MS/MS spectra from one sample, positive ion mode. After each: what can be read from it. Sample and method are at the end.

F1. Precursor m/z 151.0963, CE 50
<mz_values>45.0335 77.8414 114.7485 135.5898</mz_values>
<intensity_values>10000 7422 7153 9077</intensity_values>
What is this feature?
Composition C6H15O4+; not identified further. This scan alone may not settle the call. Some main peaks are unassigned, so the spectrum may be mixed. It comes off at 565 s.

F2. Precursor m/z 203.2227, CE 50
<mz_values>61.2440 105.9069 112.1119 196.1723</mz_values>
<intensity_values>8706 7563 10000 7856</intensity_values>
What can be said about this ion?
Ion formula probably C10H27N4+. Some main peaks are unassigned, so the spectrum may be mixed. It comes off at 565 s.

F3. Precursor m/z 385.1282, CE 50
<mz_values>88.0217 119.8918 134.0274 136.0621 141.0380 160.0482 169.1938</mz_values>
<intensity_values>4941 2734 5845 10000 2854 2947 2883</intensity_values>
<annotation>"C3H6NS+" "" "C4H8NO2S+ from *SCCC(N)C(=O)O" "C5H6N5+ protonated adenine" "" "" ""</annotation>
What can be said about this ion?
Likely S-adenosylhomocysteine, Nc1ncnc2c1ncn2C1OC(CSCCC(N)C(=O)O)C(O)C1O (C14H20N6O5S, [M+H]+). Class: 5'-deoxyribonucleosides. It comes off at 565 s.
Ranked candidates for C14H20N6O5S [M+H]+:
- S-adenosylhomocysteine, Nc1ncnc2c1ncn2C1OC(CSCCC(N)C(=O)O)C(O)C1O (80%)
- not listed (20%)

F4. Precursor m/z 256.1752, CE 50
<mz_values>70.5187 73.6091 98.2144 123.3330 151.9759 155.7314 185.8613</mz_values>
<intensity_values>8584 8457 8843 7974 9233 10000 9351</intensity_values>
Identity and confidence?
Composition C10H26NO6+; not identified further. Another ion of the same compound would help confirm this. Some main peaks are unassigned, so the spectrum may be mixed. It comes off at 566 s.

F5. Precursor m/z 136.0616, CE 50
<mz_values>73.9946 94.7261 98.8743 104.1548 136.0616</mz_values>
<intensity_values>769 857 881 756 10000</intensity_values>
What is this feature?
Composition C5H6N5+; not identified further. This scan alone may not settle the call. It comes off at 566 s.

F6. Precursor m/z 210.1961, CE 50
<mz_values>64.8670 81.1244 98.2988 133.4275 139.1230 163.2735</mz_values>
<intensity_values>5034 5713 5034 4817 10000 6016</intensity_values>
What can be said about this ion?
Composition C12H24N3+; not identified further. This scan alone may not settle the call. Some main peaks are unassigned, so the spectrum may be mixed. It comes off at 566 s.

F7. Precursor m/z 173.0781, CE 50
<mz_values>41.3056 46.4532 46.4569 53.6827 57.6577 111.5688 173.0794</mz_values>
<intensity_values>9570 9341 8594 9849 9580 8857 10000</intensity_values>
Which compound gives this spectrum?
Composition C6H14NaO4+; not identified further. Another ion of the same compound would help confirm this. Some main peaks are unassigned, so the spectrum may be mixed. It comes off at 566 s.

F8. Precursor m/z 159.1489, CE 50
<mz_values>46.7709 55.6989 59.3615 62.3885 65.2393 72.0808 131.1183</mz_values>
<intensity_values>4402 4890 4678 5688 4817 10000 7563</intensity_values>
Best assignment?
Composition C8H19N2O+; not identified further. Some main peaks are unassigned, so the spectrum may be mixed. The spectrum may be mixed. It comes off at 566 s.

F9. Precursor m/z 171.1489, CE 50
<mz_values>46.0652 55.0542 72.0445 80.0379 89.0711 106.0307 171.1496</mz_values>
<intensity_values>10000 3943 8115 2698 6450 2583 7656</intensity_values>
<annotation>"C2H8N+" "C4H7+" "C3H6NO+ (loss of C6H13N)" "" "C3H9N2O+ (loss of C6H10)" "" "C9H19N2O+ (precursor)"</annotation>
What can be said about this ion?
Likely 3-Cyclohexyl-1,1-dimethylurea, CN(C)C(=O)NC1CCCCC1 (C9H18N2O, [M+H]+). Class: Organic carbonic acids and derivatives. It comes off at 567 s.
Ranked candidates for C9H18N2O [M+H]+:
- 3-Cyclohexyl-1,1-dimethylurea, CN(C)C(=O)NC1CCCCC1 (90%)
- not listed (10%)

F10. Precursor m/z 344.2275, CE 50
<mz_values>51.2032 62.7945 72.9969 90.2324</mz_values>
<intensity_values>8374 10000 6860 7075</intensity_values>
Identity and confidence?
Ion formula probably C14H34NO8+. This scan alone may not settle the call. Some main peaks are unassigned, so the spectrum may be mixed. It comes off at 567 s.

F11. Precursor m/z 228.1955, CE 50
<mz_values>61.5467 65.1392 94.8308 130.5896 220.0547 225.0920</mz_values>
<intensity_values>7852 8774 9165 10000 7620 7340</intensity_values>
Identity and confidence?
Composition C13H26NO2+; not identified further. This scan alone may not settle the call. Some main peaks are unassigned, so the spectrum may be mixed. It comes off at 567 s.

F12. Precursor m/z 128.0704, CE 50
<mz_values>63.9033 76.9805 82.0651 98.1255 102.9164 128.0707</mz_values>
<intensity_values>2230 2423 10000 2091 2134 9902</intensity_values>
<annotation>"" "" "C5H8N+ (loss of CH2O2)" "" "" "C6H10NO2+ (precursor)"</annotation>
Identity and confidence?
Ion C6H10NO2+, likely [M+H]+ of C6H9NO2; structure open. Class: Carboxylic acids and derivatives. It comes off at 567 s.
Ranked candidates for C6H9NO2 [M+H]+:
- 2,3,4,5-tetrahydropyridine-2-carboxylic acid, O=C(O)C1CCCC=N1 (10%)
- 4-Methylene-proline, C=C1CNC(C(=O)O)C1 (5%)
- not listed (85%)

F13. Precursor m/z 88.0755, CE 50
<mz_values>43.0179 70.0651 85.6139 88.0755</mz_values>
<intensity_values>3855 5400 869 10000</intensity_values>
<annotation>"C2H3O+ (loss of C2H7N)" "C4H8N+ (loss of H2O)" "" "C4H10NO+ (precursor)"</annotation>
Identity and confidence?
Composition C4H10NO+; not identified further. Possibly formed in the source. It comes off at 568 s.

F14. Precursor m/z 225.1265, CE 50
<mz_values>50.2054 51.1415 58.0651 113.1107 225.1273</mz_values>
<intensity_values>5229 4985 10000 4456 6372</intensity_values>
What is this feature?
Composition C8H21N2O3S+; not identified further. This scan alone may not settle the call. It comes off at 568 s.

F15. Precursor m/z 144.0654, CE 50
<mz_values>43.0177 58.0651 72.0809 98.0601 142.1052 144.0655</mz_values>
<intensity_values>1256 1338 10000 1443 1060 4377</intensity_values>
<annotation>"C2H3O+" "C3H8N+ (loss of C3H2O3)" "C4H10N+ (loss of C2O3)" "C5H8NO+ (loss of CH2O2)" "" "C6H10NO3+ (precursor)"</annotation>
Annotation?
Ion C6H10NO3+, likely [M+H]+ of C6H9NO3; structure open. The spectrum may be mixed. It comes off at 568 s.
Ranked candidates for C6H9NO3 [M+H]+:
- Trimethadione, CN1C(=O)OC(C)(C)C1=O (44%)
- not listed (56%)

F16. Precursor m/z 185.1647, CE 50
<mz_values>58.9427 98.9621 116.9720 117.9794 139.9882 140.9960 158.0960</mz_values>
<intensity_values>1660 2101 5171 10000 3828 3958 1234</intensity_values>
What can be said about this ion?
Reads as inorganic or metal-containing ion. This scan alone may not settle the call. The spectrum may be mixed. It comes off at 568 s.

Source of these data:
Acquired on: Thermo Orbitrap Exploris 240
Sample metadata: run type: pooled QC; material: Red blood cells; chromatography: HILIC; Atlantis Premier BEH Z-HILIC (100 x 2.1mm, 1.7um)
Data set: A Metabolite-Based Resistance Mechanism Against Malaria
